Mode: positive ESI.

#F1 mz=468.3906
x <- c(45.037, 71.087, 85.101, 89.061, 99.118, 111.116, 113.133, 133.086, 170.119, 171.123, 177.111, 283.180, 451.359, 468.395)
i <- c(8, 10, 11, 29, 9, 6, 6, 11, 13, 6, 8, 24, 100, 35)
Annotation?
Ion formula C24H54NO7+; adduct and structure open. RT 7.6 min.

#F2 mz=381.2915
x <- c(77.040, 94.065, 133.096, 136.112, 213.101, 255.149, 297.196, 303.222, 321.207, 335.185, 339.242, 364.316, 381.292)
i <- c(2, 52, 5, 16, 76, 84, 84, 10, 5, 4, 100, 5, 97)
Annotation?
Tentatively 1,3-bis[2,6-di(propan-2-yl)phenyl]urea, CC(C)c1cccc(C(C)C)c1NC(=O)Nc1c(C(C)C)cccc1C(C)C or a related isomer (C25H36N2O, [M+H]+). Estimated probability 0.52. RT 7.7 min.
Peak assignments: m/z 381.292 precursor; m/z 339.242 C22H31N2O+; m/z 297.196 C19H25N2O+; m/z 255.149 C16H19N2O+; m/z 213.101 C13H13N2O+; m/z 136.112 C9H14N+; m/z 94.065 C6H8N+
Chance of each structure for C25H36N2O [M+H]+: 1,3-bis[2,6-di(propan-2-yl)phenyl]urea, CC(C)c1cccc(C(C)C)c1NC(=O)Nc1c(C(C)C)cccc1C(C)C: 37%; something else: 63%

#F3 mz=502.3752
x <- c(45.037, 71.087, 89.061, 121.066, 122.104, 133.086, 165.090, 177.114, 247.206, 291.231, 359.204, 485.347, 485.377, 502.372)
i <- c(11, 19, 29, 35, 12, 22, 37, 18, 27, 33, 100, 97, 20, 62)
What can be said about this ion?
Ion C27H52NO7+, likely [M+NH4]+ of C27H48O7; structure open. Estimated probability 0.88. RT 7.7 min.
Peak assignments: m/z 502.372 precursor; m/z 485.347 C27H49O7+; m/z 359.204 C18H31O7+; m/z 247.206 C17H27O+; m/z 165.090 C10H13O2+; m/z 121.066 C8H9O+; m/z 71.087 C5H11+
Chance of each structure for C27H48O7 [M+NH4]+: CCCCCCC(C)(C)c1ccc(OCCOCCOCCOCCOCCOCCO)cc1: 13%; CCCCCCCCCc1ccc(OCCOCCOCCOCCOCCOCCO)cc1: 12%; something else: 75%

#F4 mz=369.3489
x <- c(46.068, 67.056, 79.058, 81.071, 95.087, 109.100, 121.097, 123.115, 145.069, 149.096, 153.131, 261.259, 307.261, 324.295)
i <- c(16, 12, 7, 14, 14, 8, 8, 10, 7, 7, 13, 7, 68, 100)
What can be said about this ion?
Ion formula C22H45N2O2+; adduct and structure open. This scan alone may not settle the call. Some main peaks are unassigned, so the spectrum may be mixed. RT 7.7 min.

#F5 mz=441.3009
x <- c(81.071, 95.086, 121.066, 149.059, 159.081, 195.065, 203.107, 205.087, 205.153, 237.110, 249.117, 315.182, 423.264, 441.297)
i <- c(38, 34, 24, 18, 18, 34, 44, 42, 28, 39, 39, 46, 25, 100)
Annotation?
Ion C28H41O4+, likely [M+H]+ of C28H40O4; structure open. This scan alone may not settle the call. Estimated probability 0.81. RT 7.7 min.
Peak assignments: m/z 441.297 precursor; m/z 205.087 C12H13O3+; m/z 203.107 C13H15O2+; m/z 195.065 C10H11O4+; m/z 159.081 C11H11O+; m/z 149.059 C9H9O2+; m/z 121.066 C8H9O+; m/z 95.086 C7H11+; m/z 81.071 C6H9+
Chance of each structure for C28H40O4 [M+H]+: C=C1CCC2C3(C)CC(C=C(C)C)OC3CCC2(C)C1Cc1c(OC)oc(C)c(C)c1=O: 17%; C=C1CCC2C3(C)CC(C=C(C)C)OC3CCC2(C)C1Cc1c(OC)c(C)c(C)oc1=O: 4%; C=C(C)CC1CC2C(CCC3(C)C(Cc4c(OC)oc(C)c(C)c4=O)C(=C)CCC23C)O1: 3%; something else: 76%

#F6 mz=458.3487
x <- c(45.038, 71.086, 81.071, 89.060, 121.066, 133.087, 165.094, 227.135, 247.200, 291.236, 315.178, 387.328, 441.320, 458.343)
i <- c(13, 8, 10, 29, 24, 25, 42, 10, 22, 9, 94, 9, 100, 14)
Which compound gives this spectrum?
Tentatively CCCCCCC(C)(C)c1ccc(OCCOCCOCCOCCOCCO)cc1 or a related isomer (C25H44O6, [M+NH4]+). Class: Benzene and substituted derivatives. Estimated probability 0.52. RT 7.7 min.
Peak assignments: m/z 458.343 precursor; m/z 441.320 C25H45O6+; m/z 315.178 C16H27O6+; m/z 121.066 C8H9O+; m/z 81.071 C6H9+; m/z 71.086 C5H11+
Chance of each structure for C25H44O6 [M+NH4]+: CCCCCCC(C)(C)c1ccc(OCCOCCOCCOCCOCCO)cc1: 39%; CCCCCCCCCc1ccc(OCCOCCOCCOCCOCCO)cc1: 6%; CCC(C)CCC(CC)c1ccc(OCCOCCOCCOCCOCCO)cc1: 4%; CCCCCC(C)(CC)c1ccc(OCCOCCOCCOCCOCCO)cc1: 4%; something else: 47%

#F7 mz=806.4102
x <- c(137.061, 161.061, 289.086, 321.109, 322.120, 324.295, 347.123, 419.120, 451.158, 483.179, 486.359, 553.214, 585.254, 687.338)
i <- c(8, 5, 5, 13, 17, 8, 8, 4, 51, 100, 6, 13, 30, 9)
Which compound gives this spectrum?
Best ion formula, uncertain: C45H60NO12+. Estimated probability 0.53. RT 7.7 min.
Peak assignments: m/z 585.254 C35H37O8+; m/z 486.359 C30H48NO4+; m/z 483.179 C30H27O6+; m/z 451.158 C22H27O10+; m/z 419.120 C17H23O12+; m/z 289.086 C19H13O3+; m/z 161.061 C10H9O2+; m/z 137.061 C8H9O2+

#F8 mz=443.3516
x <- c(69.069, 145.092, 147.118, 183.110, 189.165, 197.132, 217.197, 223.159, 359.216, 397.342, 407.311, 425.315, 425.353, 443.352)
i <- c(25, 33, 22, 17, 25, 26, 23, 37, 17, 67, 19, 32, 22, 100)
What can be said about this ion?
Best ion formula, uncertain: C29H47O3+. RT 7.7 min.

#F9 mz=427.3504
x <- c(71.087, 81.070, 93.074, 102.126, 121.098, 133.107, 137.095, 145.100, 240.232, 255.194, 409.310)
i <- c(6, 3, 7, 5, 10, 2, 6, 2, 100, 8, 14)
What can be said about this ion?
Best ion formula, uncertain: C24H47N2O4+. This scan alone may not settle the call. Estimated probability 0.75. RT 7.8 min.
Peak assignments: m/z 255.194 C15H27O3+; m/z 240.232 C15H30NO+; m/z 121.098 C4H13N2O2+; m/z 102.126 C6H16N+; m/z 71.087 C5H11+

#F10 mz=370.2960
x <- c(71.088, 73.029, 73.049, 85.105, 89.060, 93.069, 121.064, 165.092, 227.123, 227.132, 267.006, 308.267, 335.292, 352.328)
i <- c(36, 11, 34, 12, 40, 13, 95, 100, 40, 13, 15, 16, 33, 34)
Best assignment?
Best ion formula, uncertain: C21H40NO4+. This scan alone may not settle the call. Estimated probability 0.90. RT 7.8 min.
Peak assignments: m/z 165.092 C10H13O2+; m/z 121.064 C8H9O+; m/z 93.069 C7H9+; m/z 73.029 C3H5O2+

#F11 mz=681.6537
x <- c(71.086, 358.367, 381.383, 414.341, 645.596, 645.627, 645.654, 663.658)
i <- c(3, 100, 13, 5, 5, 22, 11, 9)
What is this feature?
Best ion formula, uncertain: C42H85N2O4+. Estimated probability 0.58. RT 7.9 min.
Peak assignments: m/z 645.627 C42H81N2O2+; m/z 381.383 C24H49N2O+; m/z 358.367 C22H48NO2+
Chance of each structure for C42H84N2O4 [M+H]+: CCCCCCC(O)CCCCCCCCCCC(=O)NCCCCCCNC(=O)CCCCCCCCCCC(O)CCCCCC: 43%; something else: 57%

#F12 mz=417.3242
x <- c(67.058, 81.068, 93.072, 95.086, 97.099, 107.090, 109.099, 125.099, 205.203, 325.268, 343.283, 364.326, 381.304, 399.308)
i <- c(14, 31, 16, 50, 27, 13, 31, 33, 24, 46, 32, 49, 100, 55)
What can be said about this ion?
Mass differences fit 2 H2O to 381.304. Fragments with one fitting formula: 95.086 C7H11+. No formula scored well. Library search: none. RT 7.9 min.

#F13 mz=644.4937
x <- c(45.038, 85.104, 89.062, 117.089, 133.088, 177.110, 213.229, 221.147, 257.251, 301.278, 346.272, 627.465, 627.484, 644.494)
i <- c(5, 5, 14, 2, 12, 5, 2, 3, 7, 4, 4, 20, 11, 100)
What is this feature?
Best ion formula, uncertain: C32H70NO11+. RT 7.9 min.

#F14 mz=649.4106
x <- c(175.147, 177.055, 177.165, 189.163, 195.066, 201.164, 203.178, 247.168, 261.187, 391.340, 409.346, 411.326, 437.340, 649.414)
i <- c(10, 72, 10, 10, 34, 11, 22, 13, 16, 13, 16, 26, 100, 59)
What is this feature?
Tentatively Eucalyptolic acid, COc1cc(C=CC(=O)OC2C(O)CC3(C)C(CCC4(C)C3CC=C3C5CC(C)(C)CCC5(C(=O)O)CCC34C)C2(C)C)ccc1O or a related isomer (C40H56O7, [M+H]+). Estimated probability 0.52. RT 8.0 min.
Peak assignments: m/z 649.414 precursor; m/z 437.340 C30H45O2+; m/z 411.326 C28H43O2+; m/z 409.346 C29H45O+; m/z 261.187 C17H25O2+; m/z 247.168 C16H23O2+; m/z 201.164 C15H21+; m/z 195.066 C10H11O4+; m/z 189.163 C14H21+; m/z 177.165 C13H21+; m/z 177.055 C10H9O3+; m/z 175.147 C13H19+

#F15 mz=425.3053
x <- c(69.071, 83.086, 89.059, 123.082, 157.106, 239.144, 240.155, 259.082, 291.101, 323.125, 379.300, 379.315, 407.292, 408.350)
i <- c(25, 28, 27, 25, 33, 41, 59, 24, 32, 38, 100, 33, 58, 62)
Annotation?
Best ion formula, uncertain: C28H41O3+. RT 8.0 min.

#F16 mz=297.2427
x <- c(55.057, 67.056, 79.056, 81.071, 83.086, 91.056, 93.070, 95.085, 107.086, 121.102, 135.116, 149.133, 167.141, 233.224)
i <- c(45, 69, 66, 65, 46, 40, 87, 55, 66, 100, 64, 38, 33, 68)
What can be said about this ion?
Tentatively the lipid FA 18:2;O (C18H32O3, [M+H]+). Estimated probability 0.53. RT 8.0 min.
Peak assignments: m/z 149.133 C11H17+; m/z 135.116 C10H15+; m/z 121.102 C9H13+; m/z 107.086 C8H11+; m/z 95.085 C7H11+; m/z 93.070 C7H9+; m/z 83.086 C6H11+; m/z 81.071 C6H9+; m/z 79.056 C6H7+

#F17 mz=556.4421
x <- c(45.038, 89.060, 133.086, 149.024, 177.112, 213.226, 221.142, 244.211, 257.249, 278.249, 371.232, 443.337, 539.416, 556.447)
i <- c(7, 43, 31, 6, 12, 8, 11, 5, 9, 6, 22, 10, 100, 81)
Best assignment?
Tentatively Octaethylene glycol monododecyl ether, CCCCCCCCCCCCOCCOCCOCCOCCOCCOCCOCCOCCO or a related isomer (C28H58O9, [M+NH4]+). Estimated probability 0.58. RT 8.0 min.
Peak assignments: m/z 556.447 precursor; m/z 539.416 C28H59O9+; m/z 443.337 C25H47O6+; m/z 278.249 C18H32NO+; m/z 257.249 C16H33O2+; m/z 177.112 C8H17O4+; m/z 149.024 C8H5O3+; m/z 133.086 C6H13O3+; m/z 89.060 C4H9O2+
Chance of each structure for C28H58O9 [M+NH4]+: Octaethylene glycol monododecyl ether, CCCCCCCCCCCCOCCOCCOCCOCCOCCOCCOCCOCCO: 58%; something else: 42%

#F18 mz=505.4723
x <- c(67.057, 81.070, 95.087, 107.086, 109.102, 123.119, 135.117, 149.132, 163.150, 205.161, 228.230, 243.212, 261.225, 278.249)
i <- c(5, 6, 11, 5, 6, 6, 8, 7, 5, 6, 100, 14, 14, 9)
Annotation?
Best ion formula, uncertain: C32H61N2O2+. Estimated probability 0.68. RT 8.0 min.
Peak assignments: m/z 278.249 C18H32NO+; m/z 243.212 C18H27+; m/z 228.230 C14H30NO+; m/z 205.161 C14H21O+; m/z 149.132 C11H17+; m/z 135.117 C10H15+; m/z 109.102 C8H13+; m/z 107.086 C8H11+; m/z 95.087 C7H11+; m/z 81.070 C6H9+
Chance of each structure for C32H57NO2 [M+NH4]+: CCC=CCC=CCC=CCCCCCCCC(=O)NC(=O)CCCCCCCCCCCCC (in silico): 20%; something else: 80%

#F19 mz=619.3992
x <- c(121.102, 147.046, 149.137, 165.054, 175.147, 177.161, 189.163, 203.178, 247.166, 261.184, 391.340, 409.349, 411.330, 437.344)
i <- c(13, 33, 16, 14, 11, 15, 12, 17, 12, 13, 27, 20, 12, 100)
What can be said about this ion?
Tentatively 3-O-cis-Coumaroylmaslinic acid, CC1(C)CCC2(C(=O)O)CCC3(C)C(=CCC4C5(C)CC(O)C(OC(=O)C=Cc6ccc(O)cc6)C(C)(C)C5CCC43C)C2C1 or a related isomer (C39H54O6, [M+H]+). Estimated probability 0.51. RT 8.0 min.
Peak assignments: m/z 437.344 C30H45O2+; m/z 409.349 C29H45O+; m/z 261.184 C17H25O2+; m/z 203.178 C15H23+; m/z 189.163 C14H21+; m/z 175.147 C13H19+; m/z 165.054 C9H9O3+; m/z 121.102 C9H13+
Chance of each structure for C39H54O6 [M+H]+: 3-O-cis-Coumaroylmaslinic acid, CC1(C)CCC2(C(=O)O)CCC3(C)C(=CCC4C5(C)CC(O)C(OC(=O)C=Cc6ccc(O)cc6)C(C)(C)C5CCC43C)C2C1: 16%; CC1CCC2(C(=O)O)CCC3(C)C(=CCC4C5(C)CC(O)C(OC(=O)C=Cc6ccc(O)cc6)C(C)(C)C5CCC43C)C2C1C: 9%; something else: 75%

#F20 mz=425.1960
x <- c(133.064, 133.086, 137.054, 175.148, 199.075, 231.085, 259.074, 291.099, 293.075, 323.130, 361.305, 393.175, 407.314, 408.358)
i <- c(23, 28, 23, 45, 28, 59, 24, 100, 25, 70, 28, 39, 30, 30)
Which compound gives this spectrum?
Best ion formula, uncertain: C25H29O6+. RT 8.0 min.

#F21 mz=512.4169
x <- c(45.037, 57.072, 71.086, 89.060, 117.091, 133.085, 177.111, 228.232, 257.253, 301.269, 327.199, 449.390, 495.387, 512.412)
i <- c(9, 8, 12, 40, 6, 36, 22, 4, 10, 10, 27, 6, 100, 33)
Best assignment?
Tentatively Dodecylheptaglycol, CCCCCCCCCCCCOCCOCCOCCOCCOCCOCCOCCO or a related isomer (C26H54O8, [M+NH4]+). Class: Organooxygen compounds. Estimated probability 0.66. RT 8.0 min.
Peak assignments: m/z 512.412 precursor; m/z 495.387 C26H55O8+; m/z 327.199 C14H31O8+; m/z 228.232 C14H30NO+; m/z 177.111 C8H17O4+; m/z 133.085 C6H13O3+; m/z 117.091 C6H13O2+; m/z 89.060 C4H9O2+; m/z 71.086 C5H11+; m/z 57.072 C4H9+
Chance of each structure for C26H54O8 [M+NH4]+: Dodecylheptaglycol, CCCCCCCCCCCCOCCOCCOCCOCCOCCOCCOCCO: 66%; something else: 34%

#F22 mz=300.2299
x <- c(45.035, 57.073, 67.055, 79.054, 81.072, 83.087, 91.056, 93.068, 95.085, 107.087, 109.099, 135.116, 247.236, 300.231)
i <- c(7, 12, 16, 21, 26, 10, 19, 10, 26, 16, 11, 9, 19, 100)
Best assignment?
Ion formula C18H31NNaO+; adduct and structure open. Another ion of the same compound would help confirm this. Estimated probability 0.96. RT 8.0 min.
Peak assignments: m/z 300.231 precursor; m/z 107.087 C8H11+; m/z 95.085 C7H11+; m/z 91.056 C7H7+; m/z 83.087 C6H11+; m/z 79.054 C6H7+; m/z 67.055 C5H7+

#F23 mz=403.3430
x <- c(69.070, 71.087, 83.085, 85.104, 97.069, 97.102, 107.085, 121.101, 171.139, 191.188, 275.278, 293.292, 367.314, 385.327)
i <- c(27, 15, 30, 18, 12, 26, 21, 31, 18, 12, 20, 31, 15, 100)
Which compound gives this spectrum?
Ion formula C23H47O5+; adduct and structure open. This scan alone may not settle the call. RT 8.0 min.

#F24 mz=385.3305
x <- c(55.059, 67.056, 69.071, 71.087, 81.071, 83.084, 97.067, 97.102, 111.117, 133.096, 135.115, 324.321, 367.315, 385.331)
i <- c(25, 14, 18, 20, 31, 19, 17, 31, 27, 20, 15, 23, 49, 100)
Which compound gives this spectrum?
Best ion formula, uncertain: C23H45O4+. RT 8.1 min.

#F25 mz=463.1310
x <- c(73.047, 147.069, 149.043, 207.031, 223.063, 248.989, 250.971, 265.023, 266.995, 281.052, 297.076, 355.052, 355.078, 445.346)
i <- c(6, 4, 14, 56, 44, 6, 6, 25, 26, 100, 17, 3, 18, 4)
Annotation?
Likely siloxane background ion. Estimated probability 0.95. RT 8.1 min.

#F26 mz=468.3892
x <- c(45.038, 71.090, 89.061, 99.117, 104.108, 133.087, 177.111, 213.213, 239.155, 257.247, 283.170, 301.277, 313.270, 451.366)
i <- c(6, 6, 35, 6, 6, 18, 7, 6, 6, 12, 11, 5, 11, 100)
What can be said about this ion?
Tentatively Hexaethylene glycol monododecyl ether, CCCCCCCCCCCCOCCOCCOCCOCCOCCOCCO or a related isomer (C24H50O7, [M+NH4]+). Estimated probability 0.61. RT 8.1 min.
Peak assignments: m/z 451.366 C24H51O7+; m/z 257.247 C16H33O2+; m/z 99.117 C7H15+
Chance of each structure for C24H50O7 [M+NH4]+: Hexaethylene glycol monododecyl ether, CCCCCCCCCCCCOCCOCCOCCOCCOCCOCCO: 61%; something else: 39%

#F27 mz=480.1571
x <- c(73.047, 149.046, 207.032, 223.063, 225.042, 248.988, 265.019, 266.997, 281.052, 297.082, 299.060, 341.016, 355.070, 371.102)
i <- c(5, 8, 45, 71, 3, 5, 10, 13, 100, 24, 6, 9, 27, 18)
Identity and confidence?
No formula scored well. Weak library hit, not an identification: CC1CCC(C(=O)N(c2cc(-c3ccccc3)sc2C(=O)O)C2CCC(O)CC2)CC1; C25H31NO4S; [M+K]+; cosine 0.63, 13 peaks. RT 8.1 min.

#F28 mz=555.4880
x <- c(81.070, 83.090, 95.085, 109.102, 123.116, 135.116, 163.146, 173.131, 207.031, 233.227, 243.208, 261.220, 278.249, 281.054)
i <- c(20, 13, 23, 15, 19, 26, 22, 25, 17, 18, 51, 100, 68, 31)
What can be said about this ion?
Best ion formula, uncertain: C36H63N2O2+. This scan alone may not settle the call. Estimated probability 0.75. RT 8.1 min.
Peak assignments: m/z 278.249 C18H32NO+; m/z 261.220 C18H29O+; m/z 243.208 C13H27N2O2+; m/z 233.227 C17H29+; m/z 173.131 C13H17+; m/z 135.116 C10H15+; m/z 123.116 C9H15+; m/z 109.102 C8H13+; m/z 95.085 C7H11+; m/z 81.070 C6H9+

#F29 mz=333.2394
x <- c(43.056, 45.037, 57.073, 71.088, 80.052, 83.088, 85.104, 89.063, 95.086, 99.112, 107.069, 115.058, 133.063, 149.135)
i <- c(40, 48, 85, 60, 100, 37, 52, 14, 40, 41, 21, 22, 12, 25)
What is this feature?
Fragments with one fitting formula: 95.086 C7H11+, 43.056 C3H7+. No formula scored well. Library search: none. RT 8.1 min.

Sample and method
Source given for the study: unidentified soil organisms
Instrument: TripleTOF 5600
Study design: Untargeted metabolomics of soil samples was used to study how soil metabolites change under different nitrogen deposition conditions.
This injection: method: positive mode, TripleTOF 5600; material: soil
Project: Nitrogen deposition soil samples
Keywords: untargeted soil metabolomics
